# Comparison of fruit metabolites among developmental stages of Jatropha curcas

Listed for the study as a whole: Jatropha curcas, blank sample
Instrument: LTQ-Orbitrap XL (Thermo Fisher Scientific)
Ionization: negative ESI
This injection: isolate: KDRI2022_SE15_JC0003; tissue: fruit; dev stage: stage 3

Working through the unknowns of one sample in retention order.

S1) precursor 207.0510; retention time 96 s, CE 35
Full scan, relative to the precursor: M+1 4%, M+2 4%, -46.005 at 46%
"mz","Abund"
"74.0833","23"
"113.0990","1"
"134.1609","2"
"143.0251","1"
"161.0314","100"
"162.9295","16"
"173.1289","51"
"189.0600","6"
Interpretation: Best ion formula, uncertain: C7H11O7-. This ion alone may not settle the call. Some main peaks are unassigned, so the spectrum may be mixed.

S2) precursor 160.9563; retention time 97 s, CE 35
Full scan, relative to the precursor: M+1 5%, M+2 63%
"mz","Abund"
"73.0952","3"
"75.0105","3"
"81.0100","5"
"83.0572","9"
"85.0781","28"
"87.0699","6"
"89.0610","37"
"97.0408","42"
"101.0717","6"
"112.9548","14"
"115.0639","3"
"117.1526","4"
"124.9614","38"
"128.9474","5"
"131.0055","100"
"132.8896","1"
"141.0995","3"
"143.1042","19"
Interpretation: Ion formula C6H3Cl2O-; adduct and structure open. Possibly formed in the source. Some main peaks are unassigned, so the spectrum may be mixed.

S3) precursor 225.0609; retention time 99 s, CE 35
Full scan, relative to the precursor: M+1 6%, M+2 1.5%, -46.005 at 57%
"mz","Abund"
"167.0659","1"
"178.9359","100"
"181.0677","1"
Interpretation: Best ion formula, uncertain: C7H13O8-. This scan alone may not settle the call. Some main peaks are unassigned, so the spectrum may be mixed.

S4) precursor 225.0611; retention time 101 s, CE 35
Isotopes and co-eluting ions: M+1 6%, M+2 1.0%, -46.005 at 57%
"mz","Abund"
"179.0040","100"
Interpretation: Best ion formula, uncertain: C7H13O8-. This scan alone may not settle the call. Some main peaks are unassigned, so the spectrum may be mixed.

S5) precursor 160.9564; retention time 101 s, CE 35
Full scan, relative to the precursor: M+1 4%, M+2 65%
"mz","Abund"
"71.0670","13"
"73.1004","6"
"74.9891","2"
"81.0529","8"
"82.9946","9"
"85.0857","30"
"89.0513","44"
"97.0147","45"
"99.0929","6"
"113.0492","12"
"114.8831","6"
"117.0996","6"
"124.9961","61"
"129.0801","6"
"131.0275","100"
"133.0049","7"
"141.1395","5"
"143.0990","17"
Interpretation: Best ion formula, uncertain: C6H3Cl2O-. Possibly formed in the source. Some main peaks are unassigned, so the spectrum may be mixed.

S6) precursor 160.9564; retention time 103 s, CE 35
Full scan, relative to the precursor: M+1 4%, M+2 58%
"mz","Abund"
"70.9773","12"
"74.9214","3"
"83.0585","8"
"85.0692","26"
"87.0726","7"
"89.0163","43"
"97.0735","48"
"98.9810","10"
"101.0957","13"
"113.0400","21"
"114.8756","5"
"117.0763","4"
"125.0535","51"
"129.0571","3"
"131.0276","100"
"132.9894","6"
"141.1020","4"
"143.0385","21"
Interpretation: Best ion formula, uncertain: C6H3Cl2O-. Possibly formed in the source. Some main peaks are unassigned, so the spectrum may be mixed.

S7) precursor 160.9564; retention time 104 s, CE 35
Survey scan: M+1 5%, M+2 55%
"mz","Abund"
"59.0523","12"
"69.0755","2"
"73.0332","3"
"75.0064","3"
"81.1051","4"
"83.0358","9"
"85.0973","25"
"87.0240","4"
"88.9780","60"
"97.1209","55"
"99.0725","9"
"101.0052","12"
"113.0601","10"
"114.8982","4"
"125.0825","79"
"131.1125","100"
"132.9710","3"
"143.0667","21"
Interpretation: Best ion formula, uncertain: C6H3Cl2O-. Possibly formed in the source. Some main peaks are unassigned, so the spectrum may be mixed.

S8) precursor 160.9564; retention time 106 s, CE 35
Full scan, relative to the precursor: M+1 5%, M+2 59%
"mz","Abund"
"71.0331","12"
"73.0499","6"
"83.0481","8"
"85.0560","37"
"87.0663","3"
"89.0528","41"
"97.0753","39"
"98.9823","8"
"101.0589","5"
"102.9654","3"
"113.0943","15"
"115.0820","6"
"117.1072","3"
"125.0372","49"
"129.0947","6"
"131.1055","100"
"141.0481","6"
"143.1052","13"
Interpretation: Best ion formula, uncertain: C6H3Cl2O-. Possibly formed in the source. Some main peaks are unassigned, so the spectrum may be mixed.

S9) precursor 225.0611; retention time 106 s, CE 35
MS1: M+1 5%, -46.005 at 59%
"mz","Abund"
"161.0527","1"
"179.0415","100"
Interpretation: Best ion formula, uncertain: C7H13O8-. This scan alone may not settle the call. Some main peaks are unassigned, so the spectrum may be mixed.

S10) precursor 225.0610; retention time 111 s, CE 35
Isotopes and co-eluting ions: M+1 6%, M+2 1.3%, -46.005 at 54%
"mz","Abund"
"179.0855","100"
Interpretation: Best ion formula, uncertain: C7H13O8-. This scan alone may not settle the call. Some main peaks are unassigned, so the spectrum may be mixed.

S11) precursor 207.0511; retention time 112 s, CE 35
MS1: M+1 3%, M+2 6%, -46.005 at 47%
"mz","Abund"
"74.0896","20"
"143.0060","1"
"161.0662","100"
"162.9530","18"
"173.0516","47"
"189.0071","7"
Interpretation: Best ion formula, uncertain: C7H11O7-. This ion alone may not settle the call. Some main peaks are unassigned, so the spectrum may be mixed.

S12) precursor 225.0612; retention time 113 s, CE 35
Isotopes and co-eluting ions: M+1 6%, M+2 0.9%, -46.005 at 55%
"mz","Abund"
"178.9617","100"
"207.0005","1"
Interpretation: Best ion formula, uncertain: C7H13O8-. Some main peaks are unassigned, so the spectrum may be mixed.

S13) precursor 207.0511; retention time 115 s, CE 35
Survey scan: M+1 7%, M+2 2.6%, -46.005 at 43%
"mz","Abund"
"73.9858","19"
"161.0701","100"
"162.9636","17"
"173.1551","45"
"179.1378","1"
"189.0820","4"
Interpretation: Best ion formula, uncertain: C7H11O7-. This ion alone may not settle the call. Some main peaks are unassigned, so the spectrum may be mixed.

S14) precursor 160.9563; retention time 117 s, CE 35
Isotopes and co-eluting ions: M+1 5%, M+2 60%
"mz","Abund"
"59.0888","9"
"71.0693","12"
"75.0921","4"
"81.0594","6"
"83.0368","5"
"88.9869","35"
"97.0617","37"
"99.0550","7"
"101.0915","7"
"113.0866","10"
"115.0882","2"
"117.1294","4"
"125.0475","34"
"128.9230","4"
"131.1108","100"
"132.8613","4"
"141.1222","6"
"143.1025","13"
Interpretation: Best ion formula, uncertain: C6H3Cl2O-. Possibly formed in the source. Some main peaks are unassigned, so the spectrum may be mixed.

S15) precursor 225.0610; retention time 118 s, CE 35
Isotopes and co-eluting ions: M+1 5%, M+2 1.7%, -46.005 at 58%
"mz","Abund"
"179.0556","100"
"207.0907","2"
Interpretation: Best ion formula, uncertain: C7H13O8-. Confidence 0.89.
Peak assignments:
- 179.0556: C6H11O6-

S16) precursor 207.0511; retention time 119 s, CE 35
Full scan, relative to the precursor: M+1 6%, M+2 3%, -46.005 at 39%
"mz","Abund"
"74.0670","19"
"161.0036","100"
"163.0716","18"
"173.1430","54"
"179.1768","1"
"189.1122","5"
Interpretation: Best ion formula, uncertain: C7H11O7-. This ion alone may not settle the call. Some main peaks are unassigned, so the spectrum may be mixed.

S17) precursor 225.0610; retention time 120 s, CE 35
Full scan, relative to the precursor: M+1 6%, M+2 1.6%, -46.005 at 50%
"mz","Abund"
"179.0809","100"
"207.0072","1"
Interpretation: Best ion formula, uncertain: C7H13O8-. This scan alone may not settle the call. Some main peaks are unassigned, so the spectrum may be mixed.

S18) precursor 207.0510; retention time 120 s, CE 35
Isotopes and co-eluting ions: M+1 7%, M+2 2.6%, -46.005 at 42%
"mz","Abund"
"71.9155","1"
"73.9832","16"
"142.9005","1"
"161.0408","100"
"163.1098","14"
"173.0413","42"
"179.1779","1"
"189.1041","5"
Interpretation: Best ion formula, uncertain: C7H11O7-. This ion alone may not settle the call. Some main peaks are unassigned, so the spectrum may be mixed.

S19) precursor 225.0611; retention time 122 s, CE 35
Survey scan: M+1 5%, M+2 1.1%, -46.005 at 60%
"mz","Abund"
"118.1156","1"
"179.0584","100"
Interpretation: Best ion formula, uncertain: C7H13O8-. This scan alone may not settle the call.

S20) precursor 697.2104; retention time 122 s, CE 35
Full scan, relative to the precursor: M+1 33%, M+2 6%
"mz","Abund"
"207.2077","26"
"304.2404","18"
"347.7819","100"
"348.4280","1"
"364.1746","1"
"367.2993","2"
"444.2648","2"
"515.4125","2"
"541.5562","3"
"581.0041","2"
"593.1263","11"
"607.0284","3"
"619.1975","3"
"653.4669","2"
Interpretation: Best ion formula, uncertain: C32H37N6O8S2-. This ion alone may not settle the call. Some main peaks are unassigned, so the spectrum may be mixed.

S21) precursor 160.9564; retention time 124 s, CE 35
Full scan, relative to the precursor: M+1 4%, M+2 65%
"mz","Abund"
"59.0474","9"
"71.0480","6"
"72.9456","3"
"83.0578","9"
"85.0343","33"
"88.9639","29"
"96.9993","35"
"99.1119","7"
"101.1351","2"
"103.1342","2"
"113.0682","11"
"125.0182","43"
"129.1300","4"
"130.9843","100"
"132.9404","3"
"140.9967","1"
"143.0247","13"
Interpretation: Best ion formula, uncertain: C6H3Cl2O-. Possibly formed in the source. Some main peaks are unassigned, so the spectrum may be mixed.

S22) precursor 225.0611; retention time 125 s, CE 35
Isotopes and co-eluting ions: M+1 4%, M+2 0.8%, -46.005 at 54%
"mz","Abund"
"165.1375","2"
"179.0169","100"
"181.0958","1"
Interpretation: Best ion formula, uncertain: C7H13O8-. This scan alone may not settle the call. Some main peaks are unassigned, so the spectrum may be mixed.

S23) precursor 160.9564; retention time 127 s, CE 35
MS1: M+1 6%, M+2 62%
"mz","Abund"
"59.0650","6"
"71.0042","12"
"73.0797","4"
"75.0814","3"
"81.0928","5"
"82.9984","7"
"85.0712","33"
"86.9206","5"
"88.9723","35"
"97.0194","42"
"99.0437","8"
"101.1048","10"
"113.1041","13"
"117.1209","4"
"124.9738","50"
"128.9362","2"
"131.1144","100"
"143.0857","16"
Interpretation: Best ion formula, uncertain: C6H3Cl2O-. Possibly formed in the source. Some main peaks are unassigned, so the spectrum may be mixed.

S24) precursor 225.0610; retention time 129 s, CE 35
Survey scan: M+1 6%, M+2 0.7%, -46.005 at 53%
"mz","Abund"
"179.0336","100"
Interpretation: Best ion formula, uncertain: C7H13O8-. This scan alone may not settle the call. Some main peaks are unassigned, so the spectrum may be mixed.

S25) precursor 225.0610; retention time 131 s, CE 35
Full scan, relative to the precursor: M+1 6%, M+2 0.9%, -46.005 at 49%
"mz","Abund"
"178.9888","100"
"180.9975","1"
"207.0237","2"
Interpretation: Best ion formula, uncertain: C7H13O8-. Some main peaks are unassigned, so the spectrum may be mixed.
